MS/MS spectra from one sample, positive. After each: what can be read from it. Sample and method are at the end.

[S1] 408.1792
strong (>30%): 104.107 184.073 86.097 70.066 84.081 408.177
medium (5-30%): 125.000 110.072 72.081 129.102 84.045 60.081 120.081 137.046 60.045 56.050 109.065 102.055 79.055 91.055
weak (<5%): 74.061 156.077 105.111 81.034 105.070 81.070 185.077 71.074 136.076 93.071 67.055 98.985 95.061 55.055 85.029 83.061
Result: Fragments with one fitting formula: 120.081 C8H10N+, 110.072 C5H8N3+, 109.065 C7H9O+, 104.107 C5H14NO+, 102.055 C4H8NO2+, 91.055 C7H7+, 86.097 C5H12N+, 84.081 C5H10N+, 84.045 C4H6NO+, 79.055 C6H7+, 72.081 C4H10N+, 70.066 C4H8N+, 60.081 C3H10N+, 60.045 C2H6NO+, 56.050 C3H6N+. Commonly read as 110.072 (histidine immonium), 104.107 (choline), 84.081 (lysine or pipecolate immonium), though other structures fit. No formula scored well. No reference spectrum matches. It comes off at 127 s.

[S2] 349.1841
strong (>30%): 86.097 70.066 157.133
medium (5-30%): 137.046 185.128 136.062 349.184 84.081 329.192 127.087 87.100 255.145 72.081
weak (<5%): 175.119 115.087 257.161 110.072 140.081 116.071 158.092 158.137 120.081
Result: Fragments with one fitting formula: 86.097 C5H12N+, 84.081 C5H10N+, 72.081 C4H10N+, 70.066 C4H8N+. Commonly read as 86.097 (leucine or isoleucine immonium), 70.066 (proline immonium), though other structures fit. No formula scored well. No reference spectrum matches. It comes off at 129 s.

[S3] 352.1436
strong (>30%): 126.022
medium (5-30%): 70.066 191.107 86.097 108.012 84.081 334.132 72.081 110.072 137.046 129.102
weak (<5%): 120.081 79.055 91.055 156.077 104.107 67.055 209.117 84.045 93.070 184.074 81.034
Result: Fragments with one fitting formula: 110.072 C5H8N3+, 86.097 C5H12N+, 84.081 C5H10N+, 72.081 C4H10N+, 70.066 C4H8N+. Commonly read as 70.066 (proline immonium), though other structures fit. Ranked ion formulas (unconfirmed): C15H22N5O3S+ (95% of fragment height). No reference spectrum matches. It comes off at 131 s.

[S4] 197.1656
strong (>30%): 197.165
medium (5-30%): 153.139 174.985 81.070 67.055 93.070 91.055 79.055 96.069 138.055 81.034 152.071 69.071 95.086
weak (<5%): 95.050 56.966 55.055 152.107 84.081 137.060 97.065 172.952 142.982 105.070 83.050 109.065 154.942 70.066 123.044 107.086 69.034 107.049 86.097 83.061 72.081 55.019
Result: Best ion formula, uncertain: C11H21N2O+. The call may need more than this one scan. It comes off at 125 s.
Peaks: 55.019: C3H3O+ (C8H18N2 lost) | 55.055: C4H7+ (C7H14N2O lost) | 67.055: C5H7+ (C6H14N2O lost) | 69.034: C4H5O+ (C7H16N2 lost) | 69.071: C5H9+ (C6H12N2O lost) | 70.066: C4H8N+ (C7H13NO lost) | 72.081: C4H10N+ (C7H11NO lost) | 79.055: C6H7+ (C5H14N2O lost) | 81.034: C5H5O+ (C6H16N2 lost) | 81.070: C6H9+ (C5H12N2O lost) | 83.050: C5H7O+ (C6H14N2 lost) | 83.061: C4H7N2+ (C7H14O lost) | 84.081: C5H10N+ (C6H11NO lost) | 86.097: C5H12N+ (C6H9NO lost) | 91.055: C7H7+ (C4H14N2O lost) | 93.070: C7H9+ (C4H12N2O lost) | 95.050: C6H7O+ (C5H14N2 lost) | 95.086: C7H11+ (C4H10N2O lost) | 97.065: C6H9O+ (C5H12N2 lost) | 105.070: C8H9+ (C3H12N2O lost) | 107.049: C7H7O+ (C4H14N2 lost) | 107.086: C8H11+ (C3H10N2O lost) | 109.065: C7H9O+ (C4H12N2 lost) | 152.107: C9H14NO+ (C2H7N lost) | 153.139: C9H17N2+ (C2H4O lost) | 197.165: C11H21N2O+ precursor

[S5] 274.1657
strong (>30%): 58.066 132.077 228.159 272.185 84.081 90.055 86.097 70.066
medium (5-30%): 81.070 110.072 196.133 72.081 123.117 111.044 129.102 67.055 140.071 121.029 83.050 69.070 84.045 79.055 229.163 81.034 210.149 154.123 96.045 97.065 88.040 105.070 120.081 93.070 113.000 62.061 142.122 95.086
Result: Fragments with one fitting formula: 123.117 C9H15+, 111.044 C6H7O2+, 110.072 C5H8N3+, 97.065 C6H9O+, 96.045 C5H6NO+, 95.086 C7H11+, 93.070 C7H9+, 90.055 C3H8NO2+, 88.040 C3H6NO2+, 86.097 C5H12N+, 84.081 C5H10N+, 84.045 C4H6NO+, 83.050 C5H7O+, 81.070 C6H9+, 81.034 C5H5O+, 79.055 C6H7+, 72.081 C4H10N+, 70.066 C4H8N+, 69.070 C5H9+, 67.055 C5H7+, 62.061 C2H8NO+, 58.066 C3H8N+. Commonly read as 110.072 (histidine immonium), 86.097 (leucine or isoleucine immonium), 84.081 (lysine or pipecolate immonium), though other structures fit. No formula scored well. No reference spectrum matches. It comes off at 127 s.

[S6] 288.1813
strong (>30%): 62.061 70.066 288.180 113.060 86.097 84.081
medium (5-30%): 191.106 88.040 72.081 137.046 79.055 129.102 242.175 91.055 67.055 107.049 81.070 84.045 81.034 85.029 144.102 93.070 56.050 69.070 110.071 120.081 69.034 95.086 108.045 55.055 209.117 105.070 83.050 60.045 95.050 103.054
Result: Best ion formula, uncertain: C14H26NO5+. It comes off at 130 s.
Peaks: 55.055: C4H7+ | 56.050: C3H6N+ | 60.045: C2H6NO+ | 62.061: C2H8NO+ | 67.055: C5H7+ | 69.034: C4H5O+ | 69.070: C5H9+ | 70.066: C4H8N+ | 72.081: C4H10N+ | 79.055: C6H7+ | 81.034: C5H5O+ | 81.070: C6H9+ | 83.050: C5H7O+ | 84.045: C4H6NO+ | 84.081: C5H10N+ | 85.029: C4H5O2+ | 86.097: C5H12N+ | 88.040: C3H6NO2+ | 91.055: C7H7+ (C7H19NO5 lost) | 93.070: C7H9+ (C7H17NO5 lost) | 95.050: C6H7O+ (C8H19NO4 lost) | 95.086: C7H11+ (C7H15NO5 lost) | 103.054: C8H7+ (C6H19NO5 lost) | 105.070: C8H9+ (C6H17NO5 lost) | 107.049: C7H7O+ (C7H19NO4 lost) | 108.045: C6H6NO+ (C8H20O4 lost) | 113.060: C6H9O2+ (C8H17NO3 lost) | 120.081: C8H10N+ (C6H16O5 lost) | 137.046: C4H9O5+ (C10H17N lost) | 144.102: C7H14NO2+ (C7H12O3 lost) | 191.106: C12H15O2+ (C2H11NO3 lost) | 209.117: C12H17O3+ (C2H9NO2 lost) | 288.180: C14H26NO5+ precursor

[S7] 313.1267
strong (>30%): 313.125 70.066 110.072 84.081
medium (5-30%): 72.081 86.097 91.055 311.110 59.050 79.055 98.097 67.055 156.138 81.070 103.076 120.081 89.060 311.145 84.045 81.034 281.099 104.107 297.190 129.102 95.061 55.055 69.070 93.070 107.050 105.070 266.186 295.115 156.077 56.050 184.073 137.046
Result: Fragments with one fitting formula: 156.077 C6H10N3O2+, 120.081 C8H10N+, 110.072 C5H8N3+, 107.050 C7H7O+, 105.070 C8H9+, 104.107 C5H14NO+, 103.076 C5H11O2+, 98.097 C6H12N+, 95.061 C5H7N2+, 93.070 C7H9+, 91.055 C7H7+, 89.060 C4H9O2+, 86.097 C5H12N+, 84.081 C5H10N+, 84.045 C4H6NO+, 81.070 C6H9+, 81.034 C5H5O+, 79.055 C6H7+, 72.081 C4H10N+, 70.066 C4H8N+, 69.070 C5H9+, 67.055 C5H7+, 59.050 C3H7O+, 56.050 C3H6N+, 55.055 C4H7+. Commonly read as 120.081 (phenylalanine immonium), 110.072 (histidine immonium), 104.107 (choline), though other structures fit. No formula scored well. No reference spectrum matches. It comes off at 131 s.

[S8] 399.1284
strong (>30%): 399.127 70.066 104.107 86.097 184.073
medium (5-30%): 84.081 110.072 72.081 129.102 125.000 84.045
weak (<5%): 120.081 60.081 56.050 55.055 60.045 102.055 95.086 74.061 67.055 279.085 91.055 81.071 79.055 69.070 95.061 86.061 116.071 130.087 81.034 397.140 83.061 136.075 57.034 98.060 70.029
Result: Fragments with one fitting formula: 130.087 C6H12NO2+, 120.081 C8H10N+, 116.071 C5H10NO2+, 110.072 C5H8N3+, 104.107 C5H14NO+, 102.055 C4H8NO2+, 95.086 C7H11+, 95.061 C5H7N2+, 91.055 C7H7+, 86.097 C5H12N+, 86.061 C4H8NO+, 84.081 C5H10N+, 84.045 C4H6NO+, 81.071 C6H9+, 81.034 C5H5O+, 79.055 C6H7+, 74.061 C3H8NO+, 72.081 C4H10N+, 70.066 C4H8N+, 69.070 C5H9+, 67.055 C5H7+, 60.081 C3H10N+, 60.045 C2H6NO+, 56.050 C3H6N+, 55.055 C4H7+. Commonly read as 110.072 (histidine immonium), 104.107 (choline), 84.081 (lysine or pipecolate immonium), though other structures fit. No formula scored well. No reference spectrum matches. It comes off at 128 s.

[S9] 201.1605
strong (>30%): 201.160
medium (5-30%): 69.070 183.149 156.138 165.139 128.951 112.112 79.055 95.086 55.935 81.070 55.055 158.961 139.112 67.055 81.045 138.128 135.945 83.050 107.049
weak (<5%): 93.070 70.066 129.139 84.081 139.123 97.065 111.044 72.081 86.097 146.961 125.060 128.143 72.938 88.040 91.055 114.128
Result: Best ion formula, uncertain: C10H21N2O2+. The call may need more than this one scan. It comes off at 129 s.
Peaks: 55.055: C4H7+ (C6H14N2O2 lost) | 67.055: C5H7+ (C5H14N2O2 lost) | 69.070: C5H9+ (C5H12N2O2 lost) | 70.066: C4H8N+ (C6H13NO2 lost) | 72.081: C4H10N+ (C6H11NO2 lost) | 79.055: C6H7+ (C4H14N2O2 lost) | 81.045: C4H5N2+ (C6H16O2 lost) | 81.070: C6H9+ (C4H12N2O2 lost) | 83.050: C5H7O+ (C5H14N2O lost) | 84.081: C5H10N+ (C5H11NO2 lost) | 86.097: C5H12N+ (C5H9NO2 lost) | 88.040: C3H6NO2+ (C7H15N lost) | 91.055: C7H7+ (C3H14N2O2 lost) | 93.070: C7H9+ (C3H12N2O2 lost) | 95.086: C7H11+ (C3H10N2O2 lost) | 97.065: C6H9O+ (C4H12N2O lost) | 107.049: C7H7O+ (C3H14N2O lost) | 112.112: C7H14N+ (C3H7NO2 lost) | 114.128: C7H16N+ (C3H5NO2 lost) | 128.143: C8H18N+ (C2H3NO2 lost) | 129.139: C7H17N2+ (C3H4O2 lost) | 138.128: C9H16N+ (CH5NO2 lost) | 139.112: C9H15O+ (CH6N2O lost) | 139.123: C8H15N2+ (C2H6O2 lost) | 156.138: C9H18NO+ (CH3NO lost) | 165.139: C10H17N2+ (2 H2O lost) | 183.149: C10H19N2O+ (H2O lost) | 201.160: C10H21N2O2+ precursor

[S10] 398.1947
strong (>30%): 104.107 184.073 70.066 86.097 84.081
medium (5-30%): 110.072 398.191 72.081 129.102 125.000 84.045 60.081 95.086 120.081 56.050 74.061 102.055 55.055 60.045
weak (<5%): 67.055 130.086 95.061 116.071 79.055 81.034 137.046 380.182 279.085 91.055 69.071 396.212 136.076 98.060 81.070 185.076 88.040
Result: Tentatively the lipid LPC 8:1;O (C16H32NO8P, [M+H]+). It comes off at 127 s.
Peaks: 55.055: C4H7+ | 56.050: C3H6N+ | 60.045: C2H6NO+ | 60.081: C3H10N+ | 67.055: C5H7+ | 69.071: C5H9+ | 70.066: C4H8N+ | 72.081: C4H10N+ | 74.061: C3H8NO+ | 79.055: C6H7+ | 81.034: C5H5O+ | 84.045: C4H6NO+ | 84.081: C5H10N+ | 86.097: C5H12N+ | 91.055: C7H7+ | 95.086: C7H11+ | 98.060: C5H8NO+ | 102.055: C4H8NO2+ | 104.107: C5H14NO+ | 116.071: C5H10NO2+ | 120.081: C8H10N+ | 125.000: C2H6O4P+ | 130.086: C6H12NO2+ | 136.076: C8H10NO+ | 137.046: C4H9O5+ | 184.073: C5H15NO4P+ | 398.191: C16H33NO8P+ precursor

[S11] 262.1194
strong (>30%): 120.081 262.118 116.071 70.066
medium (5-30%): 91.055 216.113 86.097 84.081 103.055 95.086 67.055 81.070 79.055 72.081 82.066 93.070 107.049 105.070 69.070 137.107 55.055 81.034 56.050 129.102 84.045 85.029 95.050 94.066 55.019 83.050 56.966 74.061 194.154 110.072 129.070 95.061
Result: Fragments with one fitting formula: 137.107 C8H13N2+, 129.070 C10H9+, 120.081 C8H10N+, 116.071 C5H10NO2+, 107.049 C7H7O+, 105.070 C8H9+, 103.055 C8H7+, 95.086 C7H11+, 95.061 C5H7N2+, 95.050 C6H7O+, 94.066 C6H8N+, 93.070 C7H9+, 91.055 C7H7+, 86.097 C5H12N+, 85.029 C4H5O2+, 84.081 C5H10N+, 84.045 C4H6NO+, 83.050 C5H7O+, 82.066 C5H8N+, 81.070 C6H9+, 81.034 C5H5O+, 79.055 C6H7+, 74.061 C3H8NO+, 72.081 C4H10N+, 70.066 C4H8N+, 69.070 C5H9+, 67.055 C5H7+, 56.050 C3H6N+, 55.055 C4H7+, 55.019 C3H3O+. Commonly read as 120.081 (phenylalanine immonium), 91.055 (benzyl or tropylium), 86.097 (leucine or isoleucine immonium), though other structures fit. Ranked ion formulas (unconfirmed): C13H16N3O3+ (100% of fragment height). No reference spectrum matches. It comes off at 127 s.

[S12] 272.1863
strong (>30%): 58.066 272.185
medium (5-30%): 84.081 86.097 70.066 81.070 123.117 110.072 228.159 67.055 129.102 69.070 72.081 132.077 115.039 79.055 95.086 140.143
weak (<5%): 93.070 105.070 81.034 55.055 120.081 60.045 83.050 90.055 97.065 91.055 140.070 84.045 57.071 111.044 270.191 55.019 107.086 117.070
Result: Ion C14H26NO4+, likely [M+H]+ of C14H25NO4; structure open. It comes off at 129 s.
Chance of each structure for C14H25NO4 [M+H]+: CC1(C)CC(OC(=O)CCCC(=O)O)CC(C)(C)N1 0.28 | COC(=O)CCC(=O)OC1CC(C)(C)NC(C)(C)C1 0.18 | CC(CC(=O)OC1CC(C)(C)NC(C)(C)C1)C(=O)O 0.04 | not listed 0.50
Peaks: 55.055: C4H7+ | 58.066: C3H8N+ | 60.045: C2H6NO+ | 67.055: C5H7+ | 69.070: C5H9+ | 70.066: C4H8N+ | 72.081: C4H10N+ | 79.055: C6H7+ (C8H19NO4 lost) | 81.034: C5H5O+ (C9H21NO3 lost) | 81.070: C6H9+ (C8H17NO4 lost) | 83.050: C5H7O+ (C9H19NO3 lost) | 84.081: C5H10N+ (C9H16O4 lost) | 86.097: C5H12N+ (C9H14O4 lost) | 93.070: C7H9+ (C7H17NO4 lost) | 95.086: C7H11+ (C7H15NO4 lost) | 105.070: C8H9+ (C6H17NO4 lost) | 115.039: C5H7O3+ (C9H19NO lost) | 120.081: C8H10N+ (C6H16O4 lost) | 123.117: C9H15+ (C5H11NO4 lost) | 140.143: C9H18N+ (C5H8O4 lost) | 228.159: C12H22NO3+ (C2H4O lost) | 272.185: C14H26NO4+ precursor

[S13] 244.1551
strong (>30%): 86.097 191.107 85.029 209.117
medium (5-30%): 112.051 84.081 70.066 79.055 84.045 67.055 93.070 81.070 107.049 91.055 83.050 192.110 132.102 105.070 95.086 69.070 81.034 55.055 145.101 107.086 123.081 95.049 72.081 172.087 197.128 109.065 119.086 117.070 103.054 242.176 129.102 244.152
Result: Fragments with one fitting formula: 172.087 C10H10N3+, 109.065 C7H9O+, 107.086 C8H11+, 95.086 C7H11+, 95.049 C6H7O+, 93.070 C7H9+, 86.097 C5H12N+, 85.029 C4H5O2+, 84.081 C5H10N+, 84.045 C4H6NO+, 83.050 C5H7O+, 81.070 C6H9+, 81.034 C5H5O+, 79.055 C6H7+, 72.081 C4H10N+, 70.066 C4H8N+, 69.070 C5H9+, 67.055 C5H7+, 55.055 C4H7+. Commonly read as 86.097 (leucine or isoleucine immonium), 84.081 (lysine or pipecolate immonium), 84.045 (glutamate or glutamine fragment), though other structures fit. Ranked ion formulas (unconfirmed): C12H22NO4+ (91% of fragment height). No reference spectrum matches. It comes off at 130 s.

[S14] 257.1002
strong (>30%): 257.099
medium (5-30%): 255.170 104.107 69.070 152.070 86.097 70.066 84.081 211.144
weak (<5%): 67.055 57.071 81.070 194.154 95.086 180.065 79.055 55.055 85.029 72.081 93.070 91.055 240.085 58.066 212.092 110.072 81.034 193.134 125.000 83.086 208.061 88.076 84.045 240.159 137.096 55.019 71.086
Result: Fragments with one fitting formula: 110.072 C5H8N3+, 104.107 C5H14NO+, 95.086 C7H11+, 93.070 C7H9+, 91.055 C7H7+, 88.076 C4H10NO+, 86.097 C5H12N+, 85.029 C4H5O2+, 84.081 C5H10N+, 84.045 C4H6NO+, 83.086 C6H11+, 81.070 C6H9+, 81.034 C5H5O+, 79.055 C6H7+, 72.081 C4H10N+, 71.086 C5H11+, 70.066 C4H8N+, 69.070 C5H9+, 67.055 C5H7+, 58.066 C3H8N+, 57.071 C4H9+, 55.055 C4H7+, 55.019 C3H3O+. Commonly read as 110.072 (histidine immonium), 104.107 (choline), 91.055 (benzyl or tropylium), though other structures fit. No formula scored well. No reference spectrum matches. It comes off at 126 s.

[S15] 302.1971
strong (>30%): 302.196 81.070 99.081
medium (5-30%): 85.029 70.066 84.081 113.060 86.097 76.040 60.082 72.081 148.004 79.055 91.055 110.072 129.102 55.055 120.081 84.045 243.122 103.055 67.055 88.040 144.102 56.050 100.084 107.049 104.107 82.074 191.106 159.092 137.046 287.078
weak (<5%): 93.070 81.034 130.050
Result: Ion C15H28NO5+, likely [M+H]+ of C15H27NO5; structure open. It comes off at 131 s.
Chance of each structure for C15H27NO5 [M+H]+: CC1CCCC(CC(=O)OC(CC(=O)[O-])C[N+](C)(C)C)O1 (in silico) 0.12 | not listed 0.88
Peaks: 55.055: C4H7+ | 56.050: C3H6N+ | 60.082: C3H10N+ | 67.055: C5H7+ | 70.066: C4H8N+ | 72.081: C4H10N+ | 76.040: C2H6NO2+ | 79.055: C6H7+ | 81.034: C5H5O+ | 81.070: C6H9+ | 84.045: C4H6NO+ | 84.081: C5H10N+ | 85.029: C4H5O2+ | 86.097: C5H12N+ | 88.040: C3H6NO2+ | 91.055: C7H7+ | 93.070: C7H9+ | 99.081: C6H11O+ | 103.055: C8H7+ (C7H21NO5 lost) | 104.107: C5H14NO+ (C10H14O4 lost) | 107.049: C7H7O+ (C8H21NO4 lost) | 113.060: C6H9O2+ (C9H19NO3 lost) | 120.081: C8H10N+ (C7H18O5 lost) | 130.050: C5H8NO3+ (C10H20O2 lost) | 144.102: C7H14NO2+ (C8H14O3 lost) | 191.106: C12H15O2+ (C3H13NO3 lost) | 302.196: C15H28NO5+ precursor

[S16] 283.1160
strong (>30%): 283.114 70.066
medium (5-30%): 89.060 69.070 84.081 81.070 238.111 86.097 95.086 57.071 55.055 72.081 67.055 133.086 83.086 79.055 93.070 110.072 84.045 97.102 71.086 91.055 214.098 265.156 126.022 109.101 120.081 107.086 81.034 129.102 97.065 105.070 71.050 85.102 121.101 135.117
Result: Fragments with one fitting formula: 135.117 C10H15+, 121.101 C9H13+, 120.081 C8H10N+, 110.072 C5H8N3+, 109.101 C8H13+, 107.086 C8H11+, 105.070 C8H9+, 97.102 C7H13+, 97.065 C6H9O+, 95.086 C7H11+, 93.070 C7H9+, 91.055 C7H7+, 89.060 C4H9O2+, 86.097 C5H12N+, 85.102 C6H13+, 84.081 C5H10N+, 84.045 C4H6NO+, 83.086 C6H11+, 81.070 C6H9+, 81.034 C5H5O+, 79.055 C6H7+, 72.081 C4H10N+, 71.086 C5H11+, 71.050 C4H7O+, 70.066 C4H8N+, 69.070 C5H9+, 67.055 C5H7+, 57.071 C4H9+, 55.055 C4H7+. Commonly read as 120.081 (phenylalanine immonium), 110.072 (histidine immonium), 91.055 (benzyl or tropylium), though other structures fit. No formula scored well. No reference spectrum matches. It comes off at 125 s.

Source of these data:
Organism or sample type: Mus musculus
MS platform: Q Exactive
Sample: latitude and longitude as deposited: 35.19 N, 97.44 W; treatment: vehicle; method: C8 column, positive mode, Q Exactive; material: heart slices; extract: methanol-water (1:1)
Data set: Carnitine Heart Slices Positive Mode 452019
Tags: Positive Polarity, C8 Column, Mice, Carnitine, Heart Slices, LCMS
